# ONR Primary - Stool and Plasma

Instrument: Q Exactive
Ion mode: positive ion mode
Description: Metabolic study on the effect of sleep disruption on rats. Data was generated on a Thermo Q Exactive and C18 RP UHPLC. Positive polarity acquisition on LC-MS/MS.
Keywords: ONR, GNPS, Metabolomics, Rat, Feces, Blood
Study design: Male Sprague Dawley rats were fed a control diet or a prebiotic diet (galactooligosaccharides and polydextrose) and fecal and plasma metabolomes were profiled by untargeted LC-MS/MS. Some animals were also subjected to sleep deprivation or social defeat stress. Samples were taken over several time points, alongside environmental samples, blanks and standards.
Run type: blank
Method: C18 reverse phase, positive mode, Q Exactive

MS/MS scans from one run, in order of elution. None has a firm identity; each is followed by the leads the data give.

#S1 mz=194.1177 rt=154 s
  194.118 -> 999 precursor
  135.044 -> 620 C8H7O2+ (C3H9N lost)
  58.066 -> 169 C3H8N+
  107.049 -> 33 C7H7O+ (C4H9NO lost)
Result: [M]+ of C11H16NO2; best candidate, uncertain: (4-carboxyphenyl)methyl-trimethylazanium, C[N+](C)(C)Cc1ccc(C(=O)O)cc1. (p = 0.58).
Chance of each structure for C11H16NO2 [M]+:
  58% (4-carboxyphenyl)methyl-trimethylazanium, C[N+](C)(C)Cc1ccc(C(=O)O)cc1
  6% (3-carboxyphenyl)methyl-trimethylazanium, C[N+](C)(C)Cc1cccc(C(=O)O)c1
  36% not listed

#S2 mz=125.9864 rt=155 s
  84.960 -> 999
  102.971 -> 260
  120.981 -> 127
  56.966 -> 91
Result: Probably not a sample metabolite as such: calcium adduct ion, CaC3H4NO2+. (p = 0.65)

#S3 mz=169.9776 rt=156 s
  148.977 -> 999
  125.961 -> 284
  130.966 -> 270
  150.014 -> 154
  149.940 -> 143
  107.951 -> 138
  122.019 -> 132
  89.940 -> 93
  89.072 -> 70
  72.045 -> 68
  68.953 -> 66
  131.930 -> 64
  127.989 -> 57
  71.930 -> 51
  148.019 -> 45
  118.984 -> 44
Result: Reads as inorganic or metal-containing ion. (p = 0.80)

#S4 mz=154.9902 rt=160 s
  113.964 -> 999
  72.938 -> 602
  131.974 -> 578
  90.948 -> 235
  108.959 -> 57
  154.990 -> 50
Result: Reads as inorganic or metal-containing ion. (p = 0.80)

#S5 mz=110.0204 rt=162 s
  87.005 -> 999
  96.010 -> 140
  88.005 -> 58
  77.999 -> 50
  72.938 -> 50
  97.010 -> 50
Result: Probably not a sample metabolite as such: magnesium adduct ion, MgC2H4N3O+. (p = 0.92)

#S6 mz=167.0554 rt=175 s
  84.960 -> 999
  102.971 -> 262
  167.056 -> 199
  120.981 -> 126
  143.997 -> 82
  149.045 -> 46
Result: Likely formula C6H6N4O2 ([M+H]+, ion C6H7N4O2+). Some main peaks are unassigned, so the spectrum may be mixed.

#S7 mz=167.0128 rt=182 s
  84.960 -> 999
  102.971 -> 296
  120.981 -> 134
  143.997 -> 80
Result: Reads as inorganic or metal-containing ion. (p = 0.80)

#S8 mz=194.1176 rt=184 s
  194.118 -> 999 precursor
  135.044 -> 591 C8H7O2+ (C3H9N lost)
  58.066 -> 218 C3H8N+
  107.049 -> 31 C7H7O+ (C4H9NO lost)
  136.048 -> 30
Result: [M]+ of C11H16NO2; best candidate, uncertain: (4-carboxyphenyl)methyl-trimethylazanium, C[N+](C)(C)Cc1ccc(C(=O)O)cc1. (p = 0.58).
Chance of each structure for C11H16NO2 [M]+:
  58% (4-carboxyphenyl)methyl-trimethylazanium, C[N+](C)(C)Cc1ccc(C(=O)O)cc1
  6% (3-carboxyphenyl)methyl-trimethylazanium, C[N+](C)(C)Cc1cccc(C(=O)O)c1
  36% not listed

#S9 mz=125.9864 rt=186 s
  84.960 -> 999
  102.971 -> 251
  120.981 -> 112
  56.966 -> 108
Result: Probably not a sample metabolite as such: calcium adduct ion, CaC3H4NO2+. (p = 0.65)

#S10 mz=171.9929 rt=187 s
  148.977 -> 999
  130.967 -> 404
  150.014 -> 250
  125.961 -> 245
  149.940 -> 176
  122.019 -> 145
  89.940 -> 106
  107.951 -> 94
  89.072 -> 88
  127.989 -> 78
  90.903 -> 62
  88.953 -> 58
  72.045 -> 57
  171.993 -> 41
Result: Reads as inorganic or metal-containing ion. (p = 0.80)

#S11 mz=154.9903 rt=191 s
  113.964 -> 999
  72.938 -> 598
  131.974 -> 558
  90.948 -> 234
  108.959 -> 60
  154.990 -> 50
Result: Reads as inorganic or metal-containing ion. (p = 0.80)

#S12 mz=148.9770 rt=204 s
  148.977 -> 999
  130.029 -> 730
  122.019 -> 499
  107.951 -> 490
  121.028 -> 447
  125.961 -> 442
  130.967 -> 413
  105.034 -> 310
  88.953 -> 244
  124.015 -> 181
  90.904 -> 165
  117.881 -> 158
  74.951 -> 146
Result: Reads as inorganic or metal-containing ion. This scan alone may not settle the call. (p = 0.78)

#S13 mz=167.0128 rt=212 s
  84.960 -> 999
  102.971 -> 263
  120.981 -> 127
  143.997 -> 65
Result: Reads as inorganic or metal-containing ion. (p = 0.80)

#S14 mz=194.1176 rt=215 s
  194.117 -> 999 precursor
  135.044 -> 606 C8H7O2+ (C3H9N lost)
  58.066 -> 191 C3H8N+
  107.049 -> 30 C7H7O+ (C4H9NO lost)
  136.047 -> 28
Result: [M]+ of C11H16NO2; best candidate, uncertain: (4-carboxyphenyl)methyl-trimethylazanium, C[N+](C)(C)Cc1ccc(C(=O)O)cc1. (p = 0.58).
Chance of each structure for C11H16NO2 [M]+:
  58% (4-carboxyphenyl)methyl-trimethylazanium, C[N+](C)(C)Cc1ccc(C(=O)O)cc1
  6% (3-carboxyphenyl)methyl-trimethylazanium, C[N+](C)(C)Cc1cccc(C(=O)O)c1
  36% not listed

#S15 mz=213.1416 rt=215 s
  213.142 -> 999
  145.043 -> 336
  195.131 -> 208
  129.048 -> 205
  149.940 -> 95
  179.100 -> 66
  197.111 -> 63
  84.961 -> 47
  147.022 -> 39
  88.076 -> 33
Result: Precursor loses H2O to 195.131.

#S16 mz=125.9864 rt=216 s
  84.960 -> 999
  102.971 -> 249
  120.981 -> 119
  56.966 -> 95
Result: Probably not a sample metabolite as such: calcium adduct ion, CaC3H4NO2+. (p = 0.65)

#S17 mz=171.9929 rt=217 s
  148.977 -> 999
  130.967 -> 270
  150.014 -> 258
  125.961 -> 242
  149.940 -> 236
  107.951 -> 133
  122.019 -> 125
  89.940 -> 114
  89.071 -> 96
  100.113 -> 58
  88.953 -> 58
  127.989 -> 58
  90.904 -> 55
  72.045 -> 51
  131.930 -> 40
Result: Reads as inorganic or metal-containing ion. (p = 0.80)

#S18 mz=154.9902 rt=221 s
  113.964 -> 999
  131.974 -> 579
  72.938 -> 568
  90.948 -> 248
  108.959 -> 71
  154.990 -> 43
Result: Reads as inorganic or metal-containing ion. (p = 0.80)

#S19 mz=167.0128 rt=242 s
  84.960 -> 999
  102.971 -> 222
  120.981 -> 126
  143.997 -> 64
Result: Reads as inorganic or metal-containing ion. (p = 0.80)

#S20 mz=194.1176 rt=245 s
  194.118 -> 999 precursor
  135.044 -> 550 C8H7O2+ (C3H9N lost)
  58.066 -> 185 C3H8N+
  136.047 -> 33
  107.049 -> 25 C7H7O+ (C4H9NO lost)
  111.969 -> 25
Result: [M]+ of C11H16NO2; best candidate, uncertain: (4-carboxyphenyl)methyl-trimethylazanium, C[N+](C)(C)Cc1ccc(C(=O)O)cc1. (p = 0.58).
Chance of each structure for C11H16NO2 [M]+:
  58% (4-carboxyphenyl)methyl-trimethylazanium, C[N+](C)(C)Cc1ccc(C(=O)O)cc1
  6% (3-carboxyphenyl)methyl-trimethylazanium, C[N+](C)(C)Cc1cccc(C(=O)O)c1
  36% not listed

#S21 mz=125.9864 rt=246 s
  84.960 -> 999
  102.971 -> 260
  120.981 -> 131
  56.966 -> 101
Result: Probably not a sample metabolite as such: calcium adduct ion, CaC3H4NO2+. (p = 0.65)

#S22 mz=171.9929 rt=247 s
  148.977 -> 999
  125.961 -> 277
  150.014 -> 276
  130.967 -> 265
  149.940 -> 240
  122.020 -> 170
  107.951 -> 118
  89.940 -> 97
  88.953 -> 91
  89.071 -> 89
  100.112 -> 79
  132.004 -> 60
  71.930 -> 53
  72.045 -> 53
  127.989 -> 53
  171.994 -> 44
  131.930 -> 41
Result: Reads as inorganic or metal-containing ion. (p = 0.80)

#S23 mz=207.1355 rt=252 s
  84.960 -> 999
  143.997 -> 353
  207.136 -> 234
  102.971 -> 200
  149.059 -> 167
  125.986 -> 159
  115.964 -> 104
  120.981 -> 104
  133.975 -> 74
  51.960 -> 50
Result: The ion is C11H20NaO2+. This ion alone may not settle the call. Some main peaks are unassigned, so the spectrum may be mixed.

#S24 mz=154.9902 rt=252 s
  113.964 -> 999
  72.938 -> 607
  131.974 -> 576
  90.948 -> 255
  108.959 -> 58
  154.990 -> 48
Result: Reads as inorganic or metal-containing ion. (p = 0.80)

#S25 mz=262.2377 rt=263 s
  262.238 -> 999 precursor
  214.217 -> 388 C13H28NO+ (CH4O2 lost)
  64.978 -> 111
  74.061 -> 73 C3H8NO+
  57.071 -> 67 C4H9+
  88.076 -> 62 C4H10NO+
  194.908 -> 60
  72.994 -> 48
Result: Tentatively N,N-bis(2-hydroxyethyl)decan-1-amine oxide, CCCCCCCCCC[N+]([O-])(CCO)CCO or a related isomer (C14H31NO3, [M+H]+). (p = 0.59).
Chance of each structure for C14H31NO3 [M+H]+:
  59% N,N-bis(2-hydroxyethyl)decan-1-amine oxide, CCCCCCCCCC[N+]([O-])(CCO)CCO
  41% not listed
